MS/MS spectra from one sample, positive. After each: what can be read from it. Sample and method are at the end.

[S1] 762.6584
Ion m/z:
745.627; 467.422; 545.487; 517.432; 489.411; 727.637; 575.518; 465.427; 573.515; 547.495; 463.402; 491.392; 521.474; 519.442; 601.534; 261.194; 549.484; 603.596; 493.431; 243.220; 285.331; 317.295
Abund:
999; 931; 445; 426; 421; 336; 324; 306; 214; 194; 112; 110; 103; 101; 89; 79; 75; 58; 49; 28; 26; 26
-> Tentative composition C47H88NO6+. Elutes at 1533 s.

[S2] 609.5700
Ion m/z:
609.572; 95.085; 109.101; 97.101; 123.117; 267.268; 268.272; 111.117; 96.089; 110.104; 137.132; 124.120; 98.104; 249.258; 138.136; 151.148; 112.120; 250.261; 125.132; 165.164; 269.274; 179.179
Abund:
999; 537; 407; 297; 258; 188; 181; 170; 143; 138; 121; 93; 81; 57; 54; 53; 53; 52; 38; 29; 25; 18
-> Low-mass fragments fit 165.164 C12H21+, 151.148 C11H19+, 137.132 C10H17+, 125.132 C9H17+, 123.117 C9H15+, 111.117 C8H15+, 109.101 C8H13+, 97.101 C7H13+, 95.085 C7H11+. Tentative formulas, best first: C41H73N2O+ 0.34. Elutes at 1499 s.

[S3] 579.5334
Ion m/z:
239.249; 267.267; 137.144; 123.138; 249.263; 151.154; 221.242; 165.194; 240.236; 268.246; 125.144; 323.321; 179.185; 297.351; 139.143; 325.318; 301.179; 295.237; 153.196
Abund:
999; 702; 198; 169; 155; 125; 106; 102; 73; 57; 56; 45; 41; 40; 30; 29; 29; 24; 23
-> Composition C37H71O4+; not identified further. A better scan would help confirm this. Elutes at 1446 s.

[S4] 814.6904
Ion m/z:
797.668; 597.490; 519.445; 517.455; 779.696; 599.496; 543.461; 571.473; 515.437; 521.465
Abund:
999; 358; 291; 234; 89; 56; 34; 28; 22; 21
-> Tentative composition C51H92NO6+. A better scan would help confirm this. Elutes at 1537 s.

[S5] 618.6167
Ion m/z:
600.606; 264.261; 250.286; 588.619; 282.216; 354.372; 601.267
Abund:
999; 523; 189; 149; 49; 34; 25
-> Tentative composition C41H80NO2+. Confidence 0.87. Elutes at 1499 s.
Fragment ions: 600.606 C41H78NO+ (loss of H2O)

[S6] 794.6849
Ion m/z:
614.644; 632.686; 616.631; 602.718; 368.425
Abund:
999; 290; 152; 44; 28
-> Composition C48H92NO7+; not identified further. A better scan would help confirm this. Elutes at 1461 s.

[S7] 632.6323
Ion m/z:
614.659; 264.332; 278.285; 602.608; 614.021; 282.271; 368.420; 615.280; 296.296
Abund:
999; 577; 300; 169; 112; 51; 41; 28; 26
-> Tentative composition C42H82NO2+. Some main peaks are unassigned, so the spectrum may be mixed. Elutes at 1504 s.

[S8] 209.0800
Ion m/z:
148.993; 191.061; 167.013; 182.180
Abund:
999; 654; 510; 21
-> Tentative composition C11H13O4+. Some main peaks are unassigned, so the spectrum may be mixed. Elutes at 1529 s.

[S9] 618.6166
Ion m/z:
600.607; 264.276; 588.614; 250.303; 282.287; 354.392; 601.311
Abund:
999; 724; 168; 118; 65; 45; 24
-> Likely inorganic or metal-containing ion. Confidence 0.80. Elutes at 1489 s.

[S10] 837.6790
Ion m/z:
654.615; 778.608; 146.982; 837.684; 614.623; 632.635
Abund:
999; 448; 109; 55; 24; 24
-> Probably SM 42:1;O2, C47H95N2O6P, as [M+Na]+. Confidence 0.83. Elutes at 1459 s.
Fragment ions: 146.982 C2H5NaO4P+; 778.608 C44H86NNaO6P+ (loss of C3H9N); 837.684 C47H95N2NaO6P+ precursor

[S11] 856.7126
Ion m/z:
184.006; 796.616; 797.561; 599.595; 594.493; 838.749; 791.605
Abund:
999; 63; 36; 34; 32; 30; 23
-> Tentative composition C50H99NO7P+. A better scan would help confirm this. Elutes at 1493 s.

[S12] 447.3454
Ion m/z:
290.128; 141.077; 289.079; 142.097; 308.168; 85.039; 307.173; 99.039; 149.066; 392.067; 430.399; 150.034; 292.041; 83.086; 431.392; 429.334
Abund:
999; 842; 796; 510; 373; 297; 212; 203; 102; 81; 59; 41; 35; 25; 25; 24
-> Tentative composition C28H47O4+. Some main peaks are unassigned, so the spectrum may be mixed. Elutes at 1505 s.

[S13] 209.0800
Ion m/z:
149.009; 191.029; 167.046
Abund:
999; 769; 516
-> Tentative composition C11H13O4+. A better scan would help confirm this. Some main peaks are unassigned, so the spectrum may be mixed. Elutes at 1479 s.

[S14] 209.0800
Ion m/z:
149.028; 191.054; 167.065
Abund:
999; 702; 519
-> Tentative composition C11H13O4+. Some main peaks are unassigned, so the spectrum may be mixed. Elutes at 1502 s.

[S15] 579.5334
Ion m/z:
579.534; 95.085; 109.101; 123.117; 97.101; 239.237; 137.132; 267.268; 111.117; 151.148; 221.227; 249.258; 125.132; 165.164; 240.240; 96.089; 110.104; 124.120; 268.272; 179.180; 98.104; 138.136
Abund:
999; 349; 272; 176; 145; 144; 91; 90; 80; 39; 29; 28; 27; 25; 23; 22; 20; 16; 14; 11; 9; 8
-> Tentative composition C37H71O4+. Elutes at 1445 s.
Fragment ions: 95.085 C7H11+; 97.101 C7H13+; 109.101 C8H13+; 111.117 C8H15+; 123.117 C9H15+; 125.132 C9H17+; 137.132 C10H17+; 151.148 C11H19+; 165.164 C12H21+; 221.227 C16H29+; 239.237 C16H31O+; 249.258 C18H33+; 267.268 C18H35O+; 579.534 C37H71O4+ precursor

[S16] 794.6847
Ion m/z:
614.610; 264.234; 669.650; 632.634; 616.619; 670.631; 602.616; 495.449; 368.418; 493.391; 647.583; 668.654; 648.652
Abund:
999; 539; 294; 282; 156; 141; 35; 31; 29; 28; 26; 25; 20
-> Composition C48H92NO7+; not identified further. Elutes at 1471 s.

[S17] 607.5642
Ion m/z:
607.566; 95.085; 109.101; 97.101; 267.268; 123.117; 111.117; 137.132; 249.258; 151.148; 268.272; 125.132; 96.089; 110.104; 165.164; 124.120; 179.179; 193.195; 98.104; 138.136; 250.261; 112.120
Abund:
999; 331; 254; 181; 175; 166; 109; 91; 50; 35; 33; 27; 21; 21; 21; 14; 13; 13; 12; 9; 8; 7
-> Composition C39H75O4+; not identified further. Confidence 1.00. Elutes at 1496 s.
Fragment ions: 95.085 C7H11+; 97.101 C7H13+; 109.101 C8H13+; 111.117 C8H15+; 123.117 C9H15+; 125.132 C9H17+; 137.132 C10H17+; 151.148 C11H19+; 165.164 C12H21+; 179.179 C13H23+; 249.258 C18H33+; 267.268 C18H35O+; 607.566 C39H75O4+ precursor

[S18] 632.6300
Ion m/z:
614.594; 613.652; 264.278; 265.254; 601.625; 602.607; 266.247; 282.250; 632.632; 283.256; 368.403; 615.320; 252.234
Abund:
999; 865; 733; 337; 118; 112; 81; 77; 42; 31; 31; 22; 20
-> Likely inorganic or metal-containing ion. Confidence 0.80. Elutes at 1464 s.

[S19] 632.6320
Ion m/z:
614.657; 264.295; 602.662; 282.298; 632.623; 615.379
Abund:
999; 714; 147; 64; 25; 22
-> Tentative composition C42H82NO2+. A better scan would help confirm this. Some main peaks are unassigned, so the spectrum may be mixed. Elutes at 1523 s.

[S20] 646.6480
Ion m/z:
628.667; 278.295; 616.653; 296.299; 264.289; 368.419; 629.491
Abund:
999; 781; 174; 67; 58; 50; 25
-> Composition C43H84NO2+; not identified further. A better scan would help confirm this. Some main peaks are unassigned, so the spectrum may be mixed. Elutes at 1527 s.

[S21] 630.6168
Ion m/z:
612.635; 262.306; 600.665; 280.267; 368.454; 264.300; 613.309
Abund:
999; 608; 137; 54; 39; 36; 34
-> Composition C42H80NO2+; not identified further. A better scan would help confirm this. Some main peaks are unassigned, so the spectrum may be mixed. Elutes at 1479 s.

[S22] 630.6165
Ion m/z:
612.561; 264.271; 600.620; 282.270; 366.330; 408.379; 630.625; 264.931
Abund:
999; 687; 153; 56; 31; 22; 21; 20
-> Tentative composition C42H80NO2+. Some main peaks are unassigned, so the spectrum may be mixed. Elutes at 1461 s.

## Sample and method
Sample origin: Homo sapiens
Instrument: LTQ Velos ETD
Method: LC-MS/MS lipidomics positive mode
Clinical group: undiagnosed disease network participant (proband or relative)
Material: blood plasma
Dataset: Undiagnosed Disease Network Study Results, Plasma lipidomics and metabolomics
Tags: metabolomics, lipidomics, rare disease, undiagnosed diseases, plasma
